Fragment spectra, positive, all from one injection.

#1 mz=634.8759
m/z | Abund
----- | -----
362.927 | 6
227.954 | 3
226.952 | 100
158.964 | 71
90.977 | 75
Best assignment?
Likely inorganic or metal-containing ion. Estimated probability 0.80. RT 8.3 min.

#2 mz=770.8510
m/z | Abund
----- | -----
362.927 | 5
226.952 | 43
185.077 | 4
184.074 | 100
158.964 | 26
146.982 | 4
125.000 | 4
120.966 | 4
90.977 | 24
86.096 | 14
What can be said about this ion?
Likely salt cluster ion: C11H11O22Na12+. This scan alone may not settle the call. Estimated probability 0.83. RT 8.3 min.

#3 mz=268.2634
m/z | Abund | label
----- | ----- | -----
268.264 | 100 | C17H34NO+ (precursor)
226.253 | 42 | C15H32N+ (loss of C2H2O)
158.964 | 13 | 
97.101 | 26 | C7H13+
90.977 | 45 | 
83.086 | 38 | C6H11+
71.086 | 12 | C5H11+
69.070 | 44 | C5H9+
60.045 | 23 | C2H6NO+
57.070 | 22 | C4H9+
Best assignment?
Ion formula probably C17H34NO+. Estimated probability 0.88. RT 8.3 min.

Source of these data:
Mass spectrometer: Q Exactive
Study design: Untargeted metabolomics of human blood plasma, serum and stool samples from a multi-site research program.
Run type: blank
Data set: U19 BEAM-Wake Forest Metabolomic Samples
Tags: Serum, Plasma, Fecal
